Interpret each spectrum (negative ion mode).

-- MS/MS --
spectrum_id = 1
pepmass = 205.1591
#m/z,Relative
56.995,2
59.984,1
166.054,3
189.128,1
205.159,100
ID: Tentative composition C14H21O-. A better scan would help confirm this. Retention 6.6 min. Collision energy 35.

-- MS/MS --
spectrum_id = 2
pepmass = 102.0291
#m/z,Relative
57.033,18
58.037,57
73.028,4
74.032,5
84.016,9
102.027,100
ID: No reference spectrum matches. No formula scored well. By mass alone: 73.028 C3H5O2-, 57.033 C3H5O-. Retention 6.6 min. Collision energy 35.

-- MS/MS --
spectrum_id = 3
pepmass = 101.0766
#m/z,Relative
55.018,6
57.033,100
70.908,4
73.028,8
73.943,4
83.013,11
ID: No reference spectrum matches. No formula scored well. The spectrum may be mixed. Retention 6.6 min. Collision energy 35.

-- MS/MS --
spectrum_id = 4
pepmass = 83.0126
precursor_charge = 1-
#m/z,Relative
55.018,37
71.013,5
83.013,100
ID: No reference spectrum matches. No formula scored well. Mass differences fit CO to 55.018. By mass alone: 55.018 C3H3O-. Retention 6.6 min. Collision energy 35.

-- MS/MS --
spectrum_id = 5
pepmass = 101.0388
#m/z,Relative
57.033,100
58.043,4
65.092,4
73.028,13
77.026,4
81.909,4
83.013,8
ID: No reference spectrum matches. No formula scored well. The spectrum may be mixed. Retention 6.6 min. Collision energy 35.

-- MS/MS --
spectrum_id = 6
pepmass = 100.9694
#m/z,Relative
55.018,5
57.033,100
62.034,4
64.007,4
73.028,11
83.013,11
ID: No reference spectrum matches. No formula scored well. The spectrum may be mixed. Retention 6.6 min. Collision energy 35.

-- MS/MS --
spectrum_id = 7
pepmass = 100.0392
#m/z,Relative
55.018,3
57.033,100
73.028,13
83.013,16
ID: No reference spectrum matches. No formula scored well. Mass differences fit NH3 to 83.013, HCN to 73.028, HNCO to 57.033. By mass alone: 73.028 C3H5O2-, 57.033 C3H5O-. Retention 6.7 min. Collision energy 35.

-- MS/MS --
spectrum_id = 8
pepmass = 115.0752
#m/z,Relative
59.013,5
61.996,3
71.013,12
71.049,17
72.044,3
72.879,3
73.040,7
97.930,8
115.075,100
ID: Ion C6H11O2-, likely [M-H]- of C6H12O2; structure open. A better scan would help confirm this. Confidence 0.83. Retention 6.7 min. Collision energy 35.
Ranked candidates for C6H12O2 [M-H]-: Cyclohexane-1,2-diol, OC1CCCCC1O 0.11; Butyl acetate, CCCCOC(C)=O 0.04; 4-methylpent-2-ene-1,2-diol, CC(C)C=C(O)CO 0.03; not listed 0.82

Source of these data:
Instrument: Q Exactive
Sample: material: standard mix of compounds in water; run type: standard; method: HILIC negative mode DDA; sample source: Standards; chromatography: HILIC; SeQuant ZIC- pHILIC (150 x 2.1mm,5um)
Data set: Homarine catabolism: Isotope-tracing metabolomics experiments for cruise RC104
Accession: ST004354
